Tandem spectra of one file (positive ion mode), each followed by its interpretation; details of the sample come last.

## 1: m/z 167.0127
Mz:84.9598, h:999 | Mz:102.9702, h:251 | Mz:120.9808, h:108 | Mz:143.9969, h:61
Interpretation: Reads as inorganic or metal-containing ion. RT 169 s.

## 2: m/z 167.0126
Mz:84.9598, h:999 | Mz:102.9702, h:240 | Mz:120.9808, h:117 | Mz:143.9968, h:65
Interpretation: Reads as inorganic or metal-containing ion. RT 148 s.

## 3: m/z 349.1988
Mz:67.0546, h:39, id:C5H7+ | Mz:79.0544, h:74, id:C6H7+ | Mz:81.0701, h:54, id:C6H9+ | Mz:91.0542, h:33, id:C7H7+ | Mz:93.0699, h:122, id:C7H9+ | Mz:95.0854, h:48, id:C7H11+ | Mz:105.0697, h:35, id:C8H9+ | Mz:107.0492, h:74, id:C7H7O+ | Mz:107.0856, h:46, id:C8H11+ | Mz:109.0649, h:42, id:C7H9O+ | Mz:117.0699, h:31, id:C9H9+ | Mz:121.0648, h:261, id:C8H9O+ | Mz:131.0858, h:33, id:C10H11+ | Mz:135.1170, h:73, id:C10H15+ | Mz:138.0219, h:190 | Mz:149.0598, h:86, id:C9H9O2+ | Mz:149.0961, h:68, id:C10H13O+ | Mz:149.1328, h:31, id:C11H17+ | Mz:156.0325, h:435 | Mz:159.1170, h:31, id:C12H15+ | Mz:177.1275, h:82, id:C12H17O+ | Mz:349.1989, h:999, id:C20H29O5+ (precursor)
Interpretation: Ion formula C20H29O5+; adduct and structure open. RT 162 s.

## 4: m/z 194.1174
Mz:58.0656, h:173, id:C3H8N+ | Mz:89.0597, h:55 | Mz:107.0491, h:37, id:C7H7O+ | Mz:135.0441, h:537, id:C8H7O2+ | Mz:194.1176, h:999, id:C11H16NO2+ (precursor)
Interpretation: Ion C11H16NO2+, likely [M]+ of C11H16NO2; structure open. RT 173 s.
Chance of each structure for C11H16NO2 [M]+: (4-carboxyphenyl)methyl-trimethylazanium, C[N+](C)(C)Cc1ccc(C(=O)O)cc1 (57%); (3-carboxyphenyl)methyl-trimethylazanium, C[N+](C)(C)Cc1cccc(C(=O)O)c1 (6%); other (37%)

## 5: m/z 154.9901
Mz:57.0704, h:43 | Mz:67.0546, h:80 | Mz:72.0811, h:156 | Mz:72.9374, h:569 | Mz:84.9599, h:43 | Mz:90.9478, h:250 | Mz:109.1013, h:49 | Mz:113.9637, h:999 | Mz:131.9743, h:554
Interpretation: Reads as inorganic or metal-containing ion. RT 153 s.

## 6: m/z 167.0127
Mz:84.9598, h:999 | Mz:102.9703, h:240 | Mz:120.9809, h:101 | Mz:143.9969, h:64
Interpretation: Reads as inorganic or metal-containing ion. RT 182 s.

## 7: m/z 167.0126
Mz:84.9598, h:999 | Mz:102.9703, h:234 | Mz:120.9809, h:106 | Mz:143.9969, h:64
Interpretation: Reads as inorganic or metal-containing ion. RT 204 s.

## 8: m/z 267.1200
Mz:67.0545, h:19, id:C5H7+ | Mz:71.0495, h:17, id:C4H7O+ | Mz:71.0858, h:17, id:C5H11+ | Mz:73.0287, h:115, id:C3H5O2+ | Mz:81.0699, h:28, id:C6H9+ | Mz:89.0598, h:124, id:C4H9O2+ | Mz:95.0492, h:17, id:C6H7O+ | Mz:95.0854, h:25, id:C7H11+ | Mz:109.1013, h:34, id:C8H13+ | Mz:123.0807, h:21, id:C8H11O+ | Mz:132.8205, h:18 | Mz:133.0859, h:33, id:C6H13O3+ | Mz:133.1017, h:19, id:C10H13+ | Mz:137.0966, h:18, id:C9H13O+ | Mz:147.0797, h:20, id:C10H11O+ | Mz:193.0850, h:21, id:C11H13O3+ | Mz:209.0795, h:18, id:C9H14NaO4+ | Mz:220.9055, h:21 | Mz:229.7666, h:18 | Mz:249.1085, h:26, id:C12H18NaO4+ | Mz:249.1475, h:21 | Mz:267.1199, h:999, id:C12H20NaO5+ (precursor)
Interpretation: Tentative composition C12H20NaO5+. RT 143 s.

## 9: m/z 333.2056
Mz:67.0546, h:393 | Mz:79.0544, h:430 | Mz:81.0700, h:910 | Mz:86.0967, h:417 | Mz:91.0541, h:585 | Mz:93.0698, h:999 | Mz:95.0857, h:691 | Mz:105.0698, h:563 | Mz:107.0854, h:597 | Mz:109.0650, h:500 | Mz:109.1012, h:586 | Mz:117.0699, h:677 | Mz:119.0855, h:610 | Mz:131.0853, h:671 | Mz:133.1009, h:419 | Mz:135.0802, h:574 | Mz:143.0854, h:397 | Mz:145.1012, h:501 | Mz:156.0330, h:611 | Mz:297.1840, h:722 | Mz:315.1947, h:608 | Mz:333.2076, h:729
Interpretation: Neutral losses: H2O to 315.1947, 2 H2O to 297.1840. Small ions: 145.1012 C11H13+, 143.0854 C11H11+, 133.1009 C10H13+, 131.0853 C10H11+, 119.0855 C9H11+, 117.0699 C9H9+, 109.1012 C8H13+, 109.0650 C7H9O+, 107.0854 C8H11+, 105.0698 C8H9+, 95.0857 C7H11+, 93.0698 C7H9+, 91.0541 C7H7+, 86.0967 C5H12N+, 81.0700 C6H9+, 79.0544 C6H7+, 67.0546 C5H7+. Commonly read as 91.0541 (benzyl or tropylium), 86.0967 (leucine or isoleucine immonium), though other structures fit. RT 160 s.

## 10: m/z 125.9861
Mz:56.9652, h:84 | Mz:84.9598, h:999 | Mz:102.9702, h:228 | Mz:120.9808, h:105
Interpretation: Probably not a sample metabolite as such: calcium adduct ion, CaC3H4NO2+. RT 145 s.

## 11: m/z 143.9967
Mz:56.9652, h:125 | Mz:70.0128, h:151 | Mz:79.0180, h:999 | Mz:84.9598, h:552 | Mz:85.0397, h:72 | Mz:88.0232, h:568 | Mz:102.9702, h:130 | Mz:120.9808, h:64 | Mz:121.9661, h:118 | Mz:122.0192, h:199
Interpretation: Small ions: 79.0180 C5H3O+. RT 167 s.

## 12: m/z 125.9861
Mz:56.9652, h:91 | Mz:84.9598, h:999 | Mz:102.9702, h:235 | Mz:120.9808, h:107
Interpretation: Probably not a sample metabolite as such: calcium adduct ion, CaC3H4NO2+. RT 199 s.

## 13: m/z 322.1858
Mz:70.0654, h:380 | Mz:72.0813, h:108 | Mz:79.0544, h:117, id:C6H7+ | Mz:81.0700, h:269, id:C6H9+ | Mz:86.0966, h:464 | Mz:93.0696, h:87, id:C7H9+ | Mz:95.0854, h:98, id:C7H11+ | Mz:97.0648, h:118, id:C6H9O+ | Mz:107.0489, h:166, id:C7H7O+ | Mz:109.0650, h:300, id:C7H9O+ | Mz:116.0704, h:285 | Mz:119.0853, h:124, id:C9H11+ | Mz:121.0649, h:138, id:C8H9O+ | Mz:130.0647, h:131 | Mz:132.0812, h:305 | Mz:135.0800, h:118, id:C9H11O+ | Mz:136.0759, h:405 | Mz:161.0963, h:106, id:C11H13O+ | Mz:178.0859, h:121 | Mz:220.1140, h:96 | Mz:277.1326, h:92 | Mz:304.1893, h:999
Interpretation: Ion formula C14H28NO7+; adduct and structure open. A better scan would help confirm this. RT 144 s.

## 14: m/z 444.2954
Mz:70.0656, h:196, id:C4H8N+ | Mz:72.0810, h:175, id:C4H10N+ | Mz:73.0288, h:78, id:C3H5O2+ | Mz:86.0966, h:357, id:C5H12N+ | Mz:87.0444, h:328, id:C4H7O2+ | Mz:89.0598, h:239, id:C4H9O2+ | Mz:91.0541, h:80, id:C7H7+ | Mz:95.0490, h:74, id:C6H7O+ | Mz:109.0652, h:102, id:C7H9O+ | Mz:133.0861, h:102, id:C6H13O3+ | Mz:135.0804, h:281, id:C9H11O+ | Mz:177.1275, h:999, id:C12H17O+ | Mz:191.1435, h:212, id:C13H19O+ | Mz:211.9902, h:83 | Mz:219.1384, h:457, id:C14H19O2+ | Mz:248.1641, h:443 | Mz:276.1592, h:99 | Mz:276.9790, h:98 | Mz:367.0382, h:82 | Mz:385.1109, h:105 | Mz:403.1211, h:784 | Mz:421.1320, h:656
Interpretation: Tentative composition C23H42NO7+. A better scan would help confirm this. RT 155 s.

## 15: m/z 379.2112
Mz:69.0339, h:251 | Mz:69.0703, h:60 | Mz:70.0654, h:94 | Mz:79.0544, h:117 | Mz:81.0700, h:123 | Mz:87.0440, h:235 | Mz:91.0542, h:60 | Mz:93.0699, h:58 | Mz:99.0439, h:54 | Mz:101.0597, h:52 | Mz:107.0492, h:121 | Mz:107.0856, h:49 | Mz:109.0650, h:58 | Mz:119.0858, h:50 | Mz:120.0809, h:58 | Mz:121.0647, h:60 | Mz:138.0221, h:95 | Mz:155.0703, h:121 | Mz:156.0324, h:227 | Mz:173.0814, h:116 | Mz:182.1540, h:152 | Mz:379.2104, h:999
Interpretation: Small ions: 120.0809 C8H10N+, 119.0858 C9H11+, 109.0650 C7H9O+, 107.0856 C8H11+, 107.0492 C7H7O+, 101.0597 C5H9O2+, 93.0699 C7H9+, 91.0542 C7H7+, 87.0440 C4H7O2+, 81.0700 C6H9+, 79.0544 C6H7+, 70.0654 C4H8N+, 69.0703 C5H9+, 69.0339 C4H5O+. Commonly read as 120.0809 (phenylalanine immonium), 91.0542 (benzyl or tropylium), 70.0654 (proline immonium), though other structures fit. RT 156 s.

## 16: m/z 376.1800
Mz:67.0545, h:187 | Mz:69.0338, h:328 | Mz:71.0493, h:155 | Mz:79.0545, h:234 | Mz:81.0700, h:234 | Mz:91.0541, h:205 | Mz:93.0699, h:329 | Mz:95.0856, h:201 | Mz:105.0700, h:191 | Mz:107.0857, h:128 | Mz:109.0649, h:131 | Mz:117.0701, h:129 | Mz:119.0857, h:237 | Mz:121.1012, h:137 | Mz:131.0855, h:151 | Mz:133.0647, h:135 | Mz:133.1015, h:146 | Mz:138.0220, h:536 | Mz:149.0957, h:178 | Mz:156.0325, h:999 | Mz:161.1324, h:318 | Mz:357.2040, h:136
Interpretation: Small ions: 161.1324 C12H17+, 133.1015 C10H13+, 131.0855 C10H11+, 121.1012 C9H13+, 119.0857 C9H11+, 117.0701 C9H9+, 109.0649 C7H9O+, 107.0857 C8H11+, 105.0700 C8H9+, 95.0856 C7H11+, 93.0699 C7H9+, 91.0541 C7H7+, 81.0700 C6H9+, 79.0545 C6H7+, 71.0493 C4H7O+, 69.0338 C4H5O+, 67.0545 C5H7+. Commonly read as 91.0541 (benzyl or tropylium), though other structures fit. Ranked ion formulas (unconfirmed): C17H30NO6S+ (96% of fragment height). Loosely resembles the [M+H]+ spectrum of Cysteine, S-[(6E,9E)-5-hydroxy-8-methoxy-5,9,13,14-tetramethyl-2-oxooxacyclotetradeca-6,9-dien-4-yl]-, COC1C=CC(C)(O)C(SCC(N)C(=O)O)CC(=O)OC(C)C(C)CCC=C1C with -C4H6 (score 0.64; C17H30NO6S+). RT 184 s.

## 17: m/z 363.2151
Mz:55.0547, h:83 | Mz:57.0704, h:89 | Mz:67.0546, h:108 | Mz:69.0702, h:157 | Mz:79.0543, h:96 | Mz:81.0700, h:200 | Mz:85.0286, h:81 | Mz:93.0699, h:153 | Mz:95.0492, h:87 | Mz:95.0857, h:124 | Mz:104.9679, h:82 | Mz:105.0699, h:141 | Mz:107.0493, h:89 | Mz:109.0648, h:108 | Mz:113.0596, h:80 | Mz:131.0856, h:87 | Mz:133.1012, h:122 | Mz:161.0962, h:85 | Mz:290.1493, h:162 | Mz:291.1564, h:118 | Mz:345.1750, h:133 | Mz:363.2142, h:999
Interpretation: Small ions: 133.1012 C10H13+, 131.0856 C10H11+, 109.0648 C7H9O+, 107.0493 C7H7O+, 105.0699 C8H9+, 95.0857 C7H11+, 95.0492 C6H7O+, 93.0699 C7H9+, 85.0286 C4H5O2+, 81.0700 C6H9+, 79.0543 C6H7+, 69.0702 C5H9+, 67.0546 C5H7+, 57.0704 C4H9+, 55.0547 C4H7+. RT 203 s.

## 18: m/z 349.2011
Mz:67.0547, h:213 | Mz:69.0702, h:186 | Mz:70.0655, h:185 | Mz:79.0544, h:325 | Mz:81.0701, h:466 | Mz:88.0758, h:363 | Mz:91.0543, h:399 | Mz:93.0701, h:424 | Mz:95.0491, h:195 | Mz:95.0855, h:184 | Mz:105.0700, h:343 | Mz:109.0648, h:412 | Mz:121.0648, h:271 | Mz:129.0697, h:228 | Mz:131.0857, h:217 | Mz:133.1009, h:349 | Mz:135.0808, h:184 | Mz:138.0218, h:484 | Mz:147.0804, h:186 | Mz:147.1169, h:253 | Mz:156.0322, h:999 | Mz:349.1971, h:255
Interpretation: Ranked ion formulas (unconfirmed): C21H25N4O+ (100% of fragment height). If right, neutral C21H24N4O, [M+H]+. If C21H25N4O+: main product ions: 147.1169 C11H15+, 147.0804 C10H11O+, 135.0808 C9H11O+, 133.1009 C10H13+, 131.0857 C10H11+, 129.0697 C10H9+, 121.0648 C8H9O+, 109.0648 C7H9O+, 105.0700 C8H9+, 95.0855 C7H11+, 95.0491 C6H7O+, 93.0701 C7H9+, 91.0543 C7H7+, 88.0758 C4H10NO+, 81.0701 C6H9+, 79.0544 C6H7+, 70.0655 C4H8N+, 69.0702 C5H9+, 67.0547 C5H7+. RT 150 s.

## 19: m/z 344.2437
Mz:67.0547, h:41, id:C5H7+ | Mz:69.0338, h:999, id:C4H5O+ | Mz:79.0544, h:49, id:C6H7+ | Mz:81.0701, h:56, id:C6H9+ | Mz:85.0286, h:59, id:C4H5O2+ | Mz:87.0439, h:77, id:C4H7O2+ | Mz:89.0597, h:182 | Mz:91.0542, h:42, id:C7H7+ | Mz:95.0855, h:45, id:C7H11+ | Mz:107.0854, h:47, id:C8H11+ | Mz:119.0854, h:47, id:C9H11+ | Mz:131.0856, h:58, id:C10H11+ | Mz:133.0858, h:114 | Mz:133.1012, h:41, id:C10H13+ | Mz:145.1014, h:42, id:C11H13+ | Mz:155.0706, h:154, id:C8H11O3+ | Mz:273.1847, h:119, id:C18H25O2+ | Mz:327.2027, h:48 | Mz:344.2424, h:68, id:C18H34NO5+ (precursor)
Interpretation: Tentative composition C18H34NO5+. A better scan would help confirm this. RT 158 s.

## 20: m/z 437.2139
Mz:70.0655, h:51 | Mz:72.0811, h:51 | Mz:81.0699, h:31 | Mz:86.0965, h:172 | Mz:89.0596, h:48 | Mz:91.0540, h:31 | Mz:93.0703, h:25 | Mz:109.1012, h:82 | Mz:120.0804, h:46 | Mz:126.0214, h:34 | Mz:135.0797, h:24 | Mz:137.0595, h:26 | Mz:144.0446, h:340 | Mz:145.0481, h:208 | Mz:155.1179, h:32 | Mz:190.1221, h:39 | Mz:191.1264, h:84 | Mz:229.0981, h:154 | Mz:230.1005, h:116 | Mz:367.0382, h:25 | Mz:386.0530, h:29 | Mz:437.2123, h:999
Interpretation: Small ions: 120.0804 C8H10N+, 109.1012 C8H13+, 93.0703 C7H9+, 91.0540 C7H7+, 89.0596 C4H9O2+, 86.0965 C5H12N+, 81.0699 C6H9+, 72.0811 C4H10N+, 70.0655 C4H8N+. Commonly read as 86.0965 (leucine or isoleucine immonium), though other structures fit. RT 155 s.

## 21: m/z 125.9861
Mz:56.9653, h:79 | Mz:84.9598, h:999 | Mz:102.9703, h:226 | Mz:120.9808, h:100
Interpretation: Probably not a sample metabolite as such: calcium adduct ion, CaC3H4NO2+. RT 187 s.

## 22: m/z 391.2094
Mz:57.0704, h:56, id:C4H9+ | Mz:70.0654, h:45 | Mz:71.0857, h:105, id:C5H11+ | Mz:86.0964, h:46 | Mz:93.0695, h:35, id:C7H9+ | Mz:95.0856, h:41, id:C7H11+ | Mz:109.0647, h:37, id:C7H9O+ | Mz:119.0859, h:32, id:C9H11+ | Mz:121.0652, h:40, id:C8H9O+ | Mz:131.0855, h:31, id:C10H11+ | Mz:137.0458, h:37 | Mz:137.0963, h:178, id:C9H13O+ | Mz:138.0220, h:48 | Mz:149.0234, h:720, id:C8H5O3+ | Mz:156.0326, h:109 | Mz:167.0339, h:103, id:C8H7O4+ | Mz:177.1274, h:157, id:C12H17O+ | Mz:207.0989, h:35, id:C10H16NaO3+ | Mz:219.1383, h:36, id:C14H19O2+ | Mz:347.1836, h:35 | Mz:373.1991, h:149, id:C20H30NaO5+ | Mz:391.2097, h:999, id:C20H32NaO6+ (precursor)
Interpretation: Tentative composition C20H32NaO6+. RT 153 s.
Chance of each structure for C20H32O6 [M+Na]+: Rhomotoxin, CC1(O)CC23CC(O)C4(O)C(C5OC5C4(C)C)C(C)(O)C2CCC1C3O (19%); other (81%)

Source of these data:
Source given for the study: environmental samples
Instrument: Q Exactive
Preparation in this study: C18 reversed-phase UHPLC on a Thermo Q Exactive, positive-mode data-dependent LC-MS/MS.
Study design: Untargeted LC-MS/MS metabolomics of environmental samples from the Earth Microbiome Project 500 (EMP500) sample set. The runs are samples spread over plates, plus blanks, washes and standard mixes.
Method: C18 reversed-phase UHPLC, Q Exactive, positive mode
Study: EMP 500 Metabolomics
MassIVE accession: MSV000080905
